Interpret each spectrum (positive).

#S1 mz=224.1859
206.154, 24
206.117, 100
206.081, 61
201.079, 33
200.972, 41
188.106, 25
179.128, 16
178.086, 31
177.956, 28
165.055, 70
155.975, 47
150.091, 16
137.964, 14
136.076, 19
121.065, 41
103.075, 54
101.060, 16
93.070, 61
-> Precursor loses C2H7N to 179.128. RT = 2.7 min

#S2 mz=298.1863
281.113, 17
280.192, 12
280.156, 10
280.119, 30
280.083, 14
262.109, 11
253.129, 100 (C10H21O7+ loss of C2H7N)
236.092, 9
235.119, 27 (C10H19O6+ loss of C2H9NO)
207.123, 44 (C9H19O5+ loss of C3H9NO2)
147.065, 16 (C6H11O4+)
136.062, 22
133.086, 48 (C6H13O3+)
131.070, 23 (C6H11O3+)
121.086, 25 (C5H13O3+)
103.039, 65 (C4H7O3+)
89.060, 26 (C4H9O2+)
87.044, 15 (C4H7O2+)
-> C12H28NO7+; most likely C12H24O7 as [M+NH4]+. No structure assigned. RT = 2.6 min.
Candidates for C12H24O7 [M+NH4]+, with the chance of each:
- CCOC(=O)COCCOCCOCCOCCO 26%
- other 74%

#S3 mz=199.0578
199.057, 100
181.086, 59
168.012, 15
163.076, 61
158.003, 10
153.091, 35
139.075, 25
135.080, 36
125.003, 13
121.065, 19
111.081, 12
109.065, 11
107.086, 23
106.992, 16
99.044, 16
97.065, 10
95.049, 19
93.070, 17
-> Ion formula probably C7H12NaO5+. This ion alone may not settle the call. Some main peaks are unassigned, so the spectrum may be mixed. RT = 2.6 min

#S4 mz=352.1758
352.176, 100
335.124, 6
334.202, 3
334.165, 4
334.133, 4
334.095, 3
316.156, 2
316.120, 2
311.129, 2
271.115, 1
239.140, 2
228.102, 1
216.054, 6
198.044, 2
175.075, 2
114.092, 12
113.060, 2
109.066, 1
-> Ion formula probably C18H26NO6+. This spectrum alone may not be enough to confirm it. RT = 2.7 min

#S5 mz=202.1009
202.101, 100 (C8H16N3OS+ (precursor))
185.081, 18
174.070, 92 (C6H12N3OS+ loss of C2H4)
170.081, 6
167.071, 11
152.071, 6
146.039, 21 (C4H8N3OS+ loss of C4H8)
142.086, 8
141.055, 6
139.076, 19
128.071, 6
125.060, 12
115.058, 6 (C6H11S+ loss of C2H5N3O)
114.055, 7
111.044, 6
110.060, 5 (C6H8NO+ loss of C2H8N2S)
95.049, 3
83.049, 6 (C5H7O+)
-> C8H16N3OS+; most likely C8H15N3OS as [M+H]+. No structure assigned. This scan alone may not settle the call. RT = 2.8 min

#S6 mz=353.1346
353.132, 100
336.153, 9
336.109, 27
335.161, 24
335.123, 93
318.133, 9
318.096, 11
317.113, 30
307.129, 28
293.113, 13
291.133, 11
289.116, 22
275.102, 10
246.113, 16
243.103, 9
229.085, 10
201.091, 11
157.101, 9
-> Precursor loses NH3 to 336.109, 2 H2O to 317.113, CH2O2 to 307.129, C2H4O2 to 293.113. Low-mass fragments fit 157.101 C12H13+. RT = 2.7 min

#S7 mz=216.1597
216.159, 38 (C11H22NO3+ (precursor))
198.149, 39 (C11H20NO2+ loss of H2O)
198.112, 87
192.978, 45
181.086, 46
170.117, 38 (C9H16NO2+ loss of C2H6O)
156.102, 32 (C8H14NO2+ loss of C3H8O)
154.123, 100 (C9H16NO+ loss of C2H6O2)
153.091, 28 (C9H13O2+ loss of C2H9NO)
142.086, 42 (C7H12NO2+ loss of C4H10O)
124.076, 29
113.060, 31 (C6H9O2+)
99.044, 41 (C5H7O2+)
93.070, 37 (C7H9+)
88.022, 31
86.097, 37 (C5H12N+)
85.065, 29 (C5H9O+)
83.049, 31 (C5H7O+)
-> C11H22NO3+; most likely C11H21NO3 as [M+H]+. No structure assigned. RT = 2.6 min

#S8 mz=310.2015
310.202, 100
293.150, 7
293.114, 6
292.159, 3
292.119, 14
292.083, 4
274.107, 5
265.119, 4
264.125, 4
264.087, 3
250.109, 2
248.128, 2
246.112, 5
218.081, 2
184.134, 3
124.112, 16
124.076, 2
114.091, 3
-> Ion formula probably C17H28NO4+. This scan alone may not settle the call. RT = 2.9 min

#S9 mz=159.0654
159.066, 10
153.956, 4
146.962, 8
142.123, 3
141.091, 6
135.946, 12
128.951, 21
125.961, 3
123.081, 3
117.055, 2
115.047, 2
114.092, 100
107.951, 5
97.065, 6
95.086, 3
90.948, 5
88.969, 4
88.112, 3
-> Ion formula probably C7H11O4+. This scan alone may not settle the call. Some main peaks are unassigned, so the spectrum may be mixed. RT = 2.8 min

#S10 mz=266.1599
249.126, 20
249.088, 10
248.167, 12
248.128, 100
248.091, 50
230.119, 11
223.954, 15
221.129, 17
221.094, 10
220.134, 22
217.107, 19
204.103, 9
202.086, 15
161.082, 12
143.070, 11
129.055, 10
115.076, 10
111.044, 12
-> C11H24NO6+; most likely C11H20O6 as [M+NH4]+. No structure assigned. RT = 2.6 min

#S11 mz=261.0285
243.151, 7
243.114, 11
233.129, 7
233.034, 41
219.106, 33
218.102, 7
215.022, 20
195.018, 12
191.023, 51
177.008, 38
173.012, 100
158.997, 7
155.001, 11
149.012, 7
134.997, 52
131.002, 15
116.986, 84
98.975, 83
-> Likely calcium adduct ion: CaC8H13O7+. RT = 2.7 min

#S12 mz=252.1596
252.160, 100 (C14H22NO3+ (precursor))
235.111, 1
234.150, 4 (C14H20NO2+ loss of H2O)
234.112, 8
234.076, 7
217.107, 2
216.102, 2
216.066, 3
208.097, 11 (C11H14NO3+ loss of C3H8)
207.113, 3
206.119, 2 (C12H16NO2+ loss of C2H6O)
206.081, 2
190.123, 2 (C12H16NO+ loss of C2H6O2)
190.086, 11 (C11H12NO2+ loss of C3H10O)
162.092, 2 (C10H12NO+ loss of C4H10O2)
160.077, 1
141.074, 5
140.070, 4 (C7H10NO2+)
-> Ion formula probably C14H22NO3+. RT = 2.8 min

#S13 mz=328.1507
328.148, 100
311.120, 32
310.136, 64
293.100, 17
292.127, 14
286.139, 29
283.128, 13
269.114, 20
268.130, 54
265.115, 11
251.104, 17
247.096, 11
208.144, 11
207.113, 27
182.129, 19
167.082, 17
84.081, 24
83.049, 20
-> Precursor loses C2H2O to 286.139, C2H4O2 to 268.130. Low-mass fragments fit 167.082 C8H11N2O2+, 84.081 C5H10N+, 83.049 C5H7O+. RT = 2.7 min

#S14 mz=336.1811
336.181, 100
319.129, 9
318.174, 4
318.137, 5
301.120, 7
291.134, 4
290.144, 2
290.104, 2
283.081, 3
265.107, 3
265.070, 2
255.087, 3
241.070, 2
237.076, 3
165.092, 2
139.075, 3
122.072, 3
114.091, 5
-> Ion formula probably C18H26NO5+. RT = 2.8 min

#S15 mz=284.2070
267.132, 16
266.176, 77
266.142, 16
266.103, 27
266.066, 6
248.130, 10
248.093, 14
239.150, 100 (C10H23O6+ loss of C2H7N)
238.108, 13
224.093, 6
220.098, 13
178.086, 6
150.091, 8 (C9H12NO+)
133.086, 47 (C6H13O3+)
124.076, 6
112.076, 6
103.039, 9 (C4H7O3+)
89.060, 58 (C4H9O2+)
-> Ion formula probably C12H30NO6+. RT = 2.5 min

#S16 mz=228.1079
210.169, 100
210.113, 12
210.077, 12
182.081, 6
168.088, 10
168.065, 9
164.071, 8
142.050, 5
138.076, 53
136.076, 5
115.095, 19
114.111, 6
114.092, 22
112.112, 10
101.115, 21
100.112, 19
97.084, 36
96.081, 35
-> Precursor loses C2H4O2 to 168.088. RT = 2.5 min

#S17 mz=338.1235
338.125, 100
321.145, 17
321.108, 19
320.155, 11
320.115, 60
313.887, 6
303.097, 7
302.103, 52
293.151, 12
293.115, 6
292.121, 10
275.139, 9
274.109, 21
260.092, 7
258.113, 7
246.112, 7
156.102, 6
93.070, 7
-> C16H20NO7+; most likely C16H19NO7 as [M+H]+. No structure assigned. RT = 2.6 min

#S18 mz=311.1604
311.161, 100 (C15H23N2O5+ (precursor))
294.143, 3
294.095, 7
293.150, 22 (C15H21N2O4+ loss of H2O)
293.114, 20
276.088, 3
275.139, 20 (C15H19N2O3+ loss of 2 H2O)
275.102, 5
266.103, 4 (C13H16NO5+ loss of C2H7N)
265.119, 8 (C13H17N2O4+ loss of C2H6O)
249.160, 17 (C14H21N2O2+ loss of CH2O3)
248.092, 5 (C13H14NO4+ loss of C2H9NO)
247.107, 4 (C13H15N2O3+ loss of C2H8O2)
221.129, 3 (C12H17N2O2+ loss of C3H6O3)
215.120, 3
204.103, 4 (C12H14NO2+)
179.118, 23 (C10H15N2O+)
176.107, 3 (C11H14NO+)
-> Ion formula probably C15H23N2O5+. RT = 2.7 min

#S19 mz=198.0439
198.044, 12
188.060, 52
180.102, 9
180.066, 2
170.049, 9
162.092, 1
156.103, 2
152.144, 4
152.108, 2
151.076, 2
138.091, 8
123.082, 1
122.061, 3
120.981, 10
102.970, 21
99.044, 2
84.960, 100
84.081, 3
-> Likely calcium adduct ion: CaC7H12NO3+. RT = 2.7 min

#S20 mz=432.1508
397.112, 21
379.142, 7
379.102, 21 (C18H19O9+ loss of 2 H2O + NH3)
369.118, 9 (C17H21O9+ loss of CH5NO2)
361.129, 8
361.091, 8
351.108, 11 (C17H19O8+ loss of CH7NO3)
333.132, 6
333.096, 12 (C17H17O7+ loss of CH9NO4)
323.110, 5
315.121, 6
315.087, 8 (C17H15O6+)
287.092, 6 (C16H15O5+)
261.112, 5 (C15H17O4+)
223.996, 7
213.092, 6 (C14H13O2+)
115.095, 5
114.092, 100
-> The ion is C18H26NO11+. This scan alone may not settle the call. RT = 2.7 min

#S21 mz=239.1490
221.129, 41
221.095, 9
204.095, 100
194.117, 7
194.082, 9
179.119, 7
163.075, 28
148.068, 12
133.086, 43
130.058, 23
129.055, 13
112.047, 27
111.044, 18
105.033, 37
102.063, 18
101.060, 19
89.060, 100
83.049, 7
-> Low-mass fragments fit 133.086 C6H13O3+, 89.060 C4H9O2+. RT = 2.6 min

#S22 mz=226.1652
226.161, 1
209.139, 69 (C9H21O5+ loss of NH3)
208.132, 1
208.097, 3
208.060, 37
180.101, 1
180.066, 3
177.113, 5 (C8H17O4+ loss of CH7NO)
166.086, 1
165.112, 4 (C7H17O4+ loss of C2H7NO)
147.102, 13 (C7H15O3+ (*CCOCCOCCOC))
133.086, 30 (C6H13O3+ loss of C3H11NO2)
124.076, 2
121.086, 4
114.091, 3
103.076, 100 (C5H11O2+ (*CCOCCOC))
97.065, 1
89.060, 51 (C4H9O2+)
-> [M+NH4]+ of C9H20O5, probably COCCOCCOCCOCCO. RT = 2.9 min.
Candidates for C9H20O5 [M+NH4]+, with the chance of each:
- COCCOCCOCCOCCO 71%
- other 29%

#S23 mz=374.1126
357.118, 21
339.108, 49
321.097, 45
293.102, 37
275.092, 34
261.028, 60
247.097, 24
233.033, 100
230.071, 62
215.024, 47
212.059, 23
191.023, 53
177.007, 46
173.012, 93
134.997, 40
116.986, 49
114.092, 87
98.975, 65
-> Reads as metal adduct ion. RT = 2.7 min

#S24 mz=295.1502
295.152, 31 (C11H23N2O7+ (precursor))
285.166, 13
277.155, 4
277.122, 5
267.156, 12 (C10H23N2O6+ loss of CO)
249.124, 2
231.112, 2
218.088, 30
200.077, 100 (C5H14NO7+ loss of C6H9N)
190.093, 12
182.066, 5 (C5H12NO6+)
172.082, 8
166.087, 3
120.081, 2
114.091, 2
102.055, 2
96.081, 3
84.045, 1
-> Ion formula probably C11H23N2O7+. This ion alone may not settle the call. RT = 2.7 min

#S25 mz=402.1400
385.111, 45
367.147, 29
367.101, 100
349.129, 52
349.092, 81 (C17H17O8+ loss of 2 H2O + NH3)
339.109, 38 (C16H19O8+ loss of CH5NO2)
331.119, 28
331.081, 26 (C17H15O7+ loss of H9NO3)
321.134, 24
321.098, 61 (C16H17O7+ loss of CH7NO3)
303.123, 42
303.087, 46 (C16H15O6+ loss of CH9NO4)
293.102, 24 (C15H17O6+)
285.113, 19
275.092, 35 (C15H15O5+)
259.097, 20 (C15H15O4+)
247.096, 24 (C14H15O4+)
229.087, 20 (C14H13O3+)
-> C17H24NO10+; most likely C17H20O10 as [M+NH4]+. No structure assigned. RT = 2.6 min

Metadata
Source given for the study: environmental samples
Acquired on: Q Exactive
Setting: coral reef
Material: reef water dissolved organic matter
Project: Moorea2021 Diel PearlJam Recharge
